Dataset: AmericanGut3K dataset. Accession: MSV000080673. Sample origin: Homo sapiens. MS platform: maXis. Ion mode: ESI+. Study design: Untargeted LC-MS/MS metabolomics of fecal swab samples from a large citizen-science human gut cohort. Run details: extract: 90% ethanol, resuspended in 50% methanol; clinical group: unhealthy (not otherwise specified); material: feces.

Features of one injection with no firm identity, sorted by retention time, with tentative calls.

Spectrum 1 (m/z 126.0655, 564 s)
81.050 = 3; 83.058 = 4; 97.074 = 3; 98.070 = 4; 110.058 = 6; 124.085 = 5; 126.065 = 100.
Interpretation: Ion formula probably C5H8N3O+. A better scan would help confirm this.

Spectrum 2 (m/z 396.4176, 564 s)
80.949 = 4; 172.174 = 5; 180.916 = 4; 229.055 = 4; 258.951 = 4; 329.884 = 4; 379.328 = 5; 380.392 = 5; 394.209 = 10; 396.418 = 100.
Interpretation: Ion formula probably C26H54NO+. A better scan would help confirm this.

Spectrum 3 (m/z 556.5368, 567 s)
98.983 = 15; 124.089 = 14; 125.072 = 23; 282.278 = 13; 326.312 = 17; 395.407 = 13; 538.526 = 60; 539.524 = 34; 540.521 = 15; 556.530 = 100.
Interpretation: Precursor loses H2O to 538.526. Small ions: 125.072 C6H9N2O+. Formula: undetermined. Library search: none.

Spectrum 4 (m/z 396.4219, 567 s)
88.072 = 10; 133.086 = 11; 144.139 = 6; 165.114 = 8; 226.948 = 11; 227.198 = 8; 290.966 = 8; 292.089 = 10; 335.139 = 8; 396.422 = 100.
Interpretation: Ion formula probably C26H54NO+. A better scan would help confirm this.

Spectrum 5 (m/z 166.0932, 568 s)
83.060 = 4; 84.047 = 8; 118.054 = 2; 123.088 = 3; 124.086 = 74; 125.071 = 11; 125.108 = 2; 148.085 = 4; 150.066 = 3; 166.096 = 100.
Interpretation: Small ions: 83.060 C4H7N2+. Formula: undetermined. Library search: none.

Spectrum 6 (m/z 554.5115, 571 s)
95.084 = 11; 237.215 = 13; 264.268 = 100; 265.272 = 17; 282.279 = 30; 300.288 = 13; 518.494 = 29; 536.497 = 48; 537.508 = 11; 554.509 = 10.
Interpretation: Likely the lipid Cer 34:1;O3 (C34H67NO4, [M+H]+). (p = 0.75).
Annotated peaks: 264.268 = C18H34N+; 282.279 = C18H36NO+; 300.288 = C18H38NO2+; 518.494 = C34H64NO2+ loss of 2 H2O; 554.509 = C34H68NO4+ precursor

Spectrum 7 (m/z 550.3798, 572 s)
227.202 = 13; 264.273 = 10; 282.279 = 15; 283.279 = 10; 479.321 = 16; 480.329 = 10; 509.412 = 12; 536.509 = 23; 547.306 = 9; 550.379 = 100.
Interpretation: Formula: undetermined. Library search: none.

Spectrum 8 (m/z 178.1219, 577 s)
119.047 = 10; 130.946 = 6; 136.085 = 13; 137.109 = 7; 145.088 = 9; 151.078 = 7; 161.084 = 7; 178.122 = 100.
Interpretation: Ion formula probably C11H16NO+.
